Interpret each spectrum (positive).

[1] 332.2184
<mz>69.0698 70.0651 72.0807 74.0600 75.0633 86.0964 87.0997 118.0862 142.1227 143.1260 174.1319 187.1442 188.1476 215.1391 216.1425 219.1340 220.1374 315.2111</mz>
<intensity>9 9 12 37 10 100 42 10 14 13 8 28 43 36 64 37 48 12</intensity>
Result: [M+H]+ of C15H29N3O5; a weak lead is Ile-Thr-Val, CCC(C)C(N)C(=O)NC(C(=O)NC(C(=O)O)C(C)C)C(C)O or something close to it. Eluted at 4.1 min.
Assigned peaks: 219.1340 = C9H19N2O4+; 215.1391 = C10H19N2O3+; 187.1442 = C9H19N2O2+; 142.1227 = C8H16NO+; 118.0862 = C5H12NO2+; 86.0964 = C5H12N+; 74.0600 = C3H8NO+; 72.0807 = C4H10N+; 70.0651 = C4H8N+; 69.0698 = C5H9+
Ranked candidates for C15H29N3O5 [M+H]+: Ile-Thr-Val, CCC(C)C(N)C(=O)NC(C(=O)NC(C(=O)O)C(C)C)C(C)O, p=0.25; other, p=0.75

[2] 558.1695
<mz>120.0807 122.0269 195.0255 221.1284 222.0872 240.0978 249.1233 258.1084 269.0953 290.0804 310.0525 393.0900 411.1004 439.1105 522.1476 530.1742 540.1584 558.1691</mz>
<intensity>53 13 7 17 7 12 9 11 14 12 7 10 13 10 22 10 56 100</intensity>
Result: C22H32N5O8S2+; most likely C22H31N5O8S2 as [M+H]+. No structure assigned. A better scan would help confirm this. Eluted at 4.2 min.
Assigned peaks: 558.1691 = C22H32N5O8S2+ (precursor); 540.1584 = C22H30N5O7S2+ loss of H2O; 530.1742 = C21H32N5O7S2+ loss of CO; 522.1476 = C22H28N5O6S2+ loss of 2 H2O; 439.1105 = C18H23N4O5S2+; 310.0525 = C9H16N3O5S2+; 249.1233 = C13H17N2O3+; 240.0978 = C10H14N3O4+; 222.0872 = C10H12N3O3+; 221.1284 = C12H17N2O2+; 122.0269 = C3H8NO2S+; 120.0807 = C8H10N+

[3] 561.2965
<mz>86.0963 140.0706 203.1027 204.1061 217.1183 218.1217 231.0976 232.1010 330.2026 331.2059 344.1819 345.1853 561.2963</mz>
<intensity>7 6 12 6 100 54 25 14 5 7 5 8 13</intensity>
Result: C24H42N5O10+; most likely C24H41N5O10 as [M+H]+. No structure assigned. What was isolated is the M+1 isotope of that ion. Eluted at 4.2 min.

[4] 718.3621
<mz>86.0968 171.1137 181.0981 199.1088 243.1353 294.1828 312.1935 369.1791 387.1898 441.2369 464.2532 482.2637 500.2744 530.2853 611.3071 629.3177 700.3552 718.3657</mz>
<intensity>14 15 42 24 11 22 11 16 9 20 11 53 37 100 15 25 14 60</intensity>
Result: C30H52N7O13+; most likely C30H51N7O13 as [M+H]+. No structure assigned. Eluted at 4.5 min.
Assigned peaks: 718.3657 = C30H52N7O13+ (precursor); 629.3177 = C30H43N7O8+•; 530.2853 = C28H40N3O7+; 500.2744 = C27H38N3O6+; 482.2637 = C27H36N3O5+; 464.2532 = C27H34N3O4+; 441.2369 = C22H35NO8+•; 312.1935 = C16H22N7+; 243.1353 = C12H15N6+; 171.1137 = C8H15N2O2+; 86.0968 = C5H12N+

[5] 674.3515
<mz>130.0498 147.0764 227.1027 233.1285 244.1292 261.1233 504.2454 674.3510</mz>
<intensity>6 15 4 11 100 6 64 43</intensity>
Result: [M+H]+ of C32H47N7O9; a weak lead is CC(N)C(=O)NC(C(=O)N1CCCC1C(=O)NC(Cc1ccc(O)cc1)C(=O)N1CCCC1C(=O)NC(CCC(N)=O)C(=O)O)C(C)C or something close to it. Eluted at 5.0 min.
Assigned peaks: 674.3510 = C32H48N7O9+ (precursor); 504.2454 = C24H34N5O7+; 261.1233 = C14H17N2O3+; 244.1292 = C10H18N3O4+; 233.1285 = C13H17N2O2+; 227.1027 = C10H15N2O4+; 147.0764 = C5H11N2O3+; 130.0498 = C5H8NO3+
Ranked candidates for C32H47N7O9 [M+H]+: CC(N)C(=O)NC(C(=O)N1CCCC1C(=O)NC(Cc1ccc(O)cc1)C(=O)N1CCCC1C(=O)NC(CCC(N)=O)C(=O)O)C(C)C, p=0.52; other, p=0.48

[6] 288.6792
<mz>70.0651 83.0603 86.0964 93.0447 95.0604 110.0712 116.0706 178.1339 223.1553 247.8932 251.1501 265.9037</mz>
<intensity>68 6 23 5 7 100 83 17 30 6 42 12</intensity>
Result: By mass alone: 86.0964 C5H12N+, 83.0603 C4H7N2+, 70.0651 C4H8N+. Possible markers: 86.0964 (leucine or isoleucine immonium), 70.0651 (proline immonium). Eluted at 5.1 min.

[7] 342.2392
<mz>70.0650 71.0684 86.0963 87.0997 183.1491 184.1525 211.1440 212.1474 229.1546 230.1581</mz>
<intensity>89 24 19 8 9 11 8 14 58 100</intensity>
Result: Ion formula C17H32N3O4+; adduct and structure open. Likely class: Carboxylic acids and derivatives. Eluted at 5.2 min.
Assigned peaks: 229.1546 = C11H21N2O3+; 211.1440 = C11H19N2O2+; 183.1491 = C10H19N2O+; 86.0963 = C5H12N+; 70.0650 = C4H8N+

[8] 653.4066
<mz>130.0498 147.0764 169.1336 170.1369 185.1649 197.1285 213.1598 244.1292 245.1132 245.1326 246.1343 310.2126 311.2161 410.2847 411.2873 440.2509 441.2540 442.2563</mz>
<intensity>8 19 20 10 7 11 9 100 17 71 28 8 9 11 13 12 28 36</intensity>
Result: By mass alone: 169.1336 C9H17N2O+, 147.0764 C5H11N2O3+, 130.0498 C5H8NO3+. Eluted at 5.5 min.

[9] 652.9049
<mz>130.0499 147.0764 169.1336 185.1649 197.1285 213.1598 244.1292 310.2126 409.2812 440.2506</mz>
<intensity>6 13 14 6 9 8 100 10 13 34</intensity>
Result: By mass alone: 169.1336 C9H17N2O+, 147.0764 C5H11N2O3+, 130.0499 C5H8NO3+. Eluted at 5.5 min.

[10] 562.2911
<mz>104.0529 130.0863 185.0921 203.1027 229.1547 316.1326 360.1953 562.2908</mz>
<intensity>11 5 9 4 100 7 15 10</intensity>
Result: C24H44N5O8S+; most likely C24H43N5O8S as [M+H]+. No structure assigned. Eluted at 5.6 min.
Assigned peaks: 562.2908 = C24H44N5O8S+ (precursor); 360.1953 = C16H30N3O4S+; 316.1326 = C13H22N3O4S+; 229.1547 = C11H21N2O3+; 203.1027 = C8H15N2O4+; 185.0921 = C8H13N2O3+; 130.0863 = C6H12NO2+; 104.0529 = C4H10NS+

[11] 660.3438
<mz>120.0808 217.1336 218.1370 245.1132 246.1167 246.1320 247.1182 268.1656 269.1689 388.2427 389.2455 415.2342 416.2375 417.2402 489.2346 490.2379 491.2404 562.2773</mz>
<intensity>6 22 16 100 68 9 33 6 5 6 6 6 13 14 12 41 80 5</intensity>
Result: C32H47N6O9+; most likely C32H46N6O9 as [M+H]+. No structure assigned. What was isolated is the M+1 isotope of that ion. Eluted at 5.8 min.

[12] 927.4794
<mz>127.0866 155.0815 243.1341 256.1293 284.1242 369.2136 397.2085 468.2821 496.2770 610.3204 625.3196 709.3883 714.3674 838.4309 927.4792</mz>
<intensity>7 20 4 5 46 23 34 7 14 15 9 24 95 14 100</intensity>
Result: Tentative composition C40H67N10O15+. Eluted at 5.8 min.
Assigned peaks: 927.4792 = C40H67N10O15+ (precursor); 838.4309 = C37H60N9O13+ loss of C3H7NO2; 625.3196 = C28H45N6O10+; 284.1242 = C12H18N3O5+; 256.1293 = C11H18N3O4+; 243.1341 = C11H19N2O4+; 155.0815 = C7H11N2O2+; 127.0866 = C6H11N2O+

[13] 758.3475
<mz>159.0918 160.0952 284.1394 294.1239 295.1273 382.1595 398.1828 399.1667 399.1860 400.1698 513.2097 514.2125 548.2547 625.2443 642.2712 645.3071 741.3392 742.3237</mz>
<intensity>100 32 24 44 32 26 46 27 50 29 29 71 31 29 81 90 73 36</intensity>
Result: C34H48N9O11+; most likely C34H47N9O11 as [M+H]+. No structure assigned. Likely class: Polypeptides. A better scan would help confirm this. Eluted at 6.0 min.
Assigned peaks: 645.3071 = C25H43N9O11+•; 625.2443 = C24H35N9O11+•; 514.2125 = C19H30N8O9+•; 513.2097 = C24H29N6O7+; 295.1273 = C12H17N5O4+•; 294.1239 = C17H16N3O2+; 284.1394 = C16H18N3O2+; 159.0918 = C10H11N2+
Ranked candidates for C34H47N9O11 [M+H]+: CC(C)C(NC(=O)C(CCC(N)=O)NC(=O)C(CC(=O)O)NC(=O)C(Cc1c[nH]c2ccccc12)NC(=O)C1CCCN1C(=O)C(N)CC(N)=O)C(=O)O (in silico), p=0.19; other, p=0.81

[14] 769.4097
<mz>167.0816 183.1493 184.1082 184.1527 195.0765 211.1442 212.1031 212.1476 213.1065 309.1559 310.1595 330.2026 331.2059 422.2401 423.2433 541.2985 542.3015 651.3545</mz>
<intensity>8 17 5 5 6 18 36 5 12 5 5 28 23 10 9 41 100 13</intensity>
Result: C34H57N8O12+; most likely C34H56N8O12 as [M+H]+. No structure assigned. A better scan would help confirm this. Eluted at 6.4 min.
Assigned peaks: 651.3545 = C27H51N6O12+; 541.2985 = C24H41N6O8+; 422.2401 = C20H32N5O5+; 331.2059 = C24H27O+; 309.1559 = C14H21N4O4+; 212.1031 = C9H14N3O3+; 211.1442 = C11H19N2O2+; 195.0765 = C9H11N2O3+; 184.1082 = C8H14N3O2+; 183.1493 = C10H19N2O+; 167.0816 = C8H11N2O2+

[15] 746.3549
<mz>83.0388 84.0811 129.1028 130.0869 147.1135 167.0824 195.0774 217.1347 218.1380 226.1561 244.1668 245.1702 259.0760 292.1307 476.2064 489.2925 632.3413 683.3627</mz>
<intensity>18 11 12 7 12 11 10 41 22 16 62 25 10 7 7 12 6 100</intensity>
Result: C35H52N7O9S+; most likely C35H51N7O9S as [M+H]+. No structure assigned. Eluted at 6.5 min.
Assigned peaks: 683.3627 = C34H49N7O8+•; 292.1307 = C15H14N7+; 218.1380 = C10H20NO4+; 167.0824 = C8H11N2O2+; 147.1135 = C6H15N2O2+; 130.0869 = C6H12NO2+; 129.1028 = C6H13N2O+; 84.0811 = C5H10N+
Ranked candidates for C35H51N7O9S [M+H]+: CS(=O)CCC(NC(=O)C1CCC(=O)N1)C(=O)N1CCCC1C(=O)NC(Cc1ccccc1)C(=O)N1CCCC1C(=O)NC(CCCCN)C(=O)O (in silico), p=0.18; other, p=0.82

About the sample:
Instrument: Orbitrap Fusion Lumos
Preparation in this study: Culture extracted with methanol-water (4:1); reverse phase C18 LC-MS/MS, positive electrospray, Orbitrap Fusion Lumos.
This injection: run type: medium control; bile acid set: conjugated (TG); genotype: expressing Bifidobacterium bile salt hydrolase; strain: BL21(DE3); material: bacterial culture; extract: methanol-water (4:1); method: C18 reverse phase, positive ESI, Orbitrap Fusion Lumos
Project: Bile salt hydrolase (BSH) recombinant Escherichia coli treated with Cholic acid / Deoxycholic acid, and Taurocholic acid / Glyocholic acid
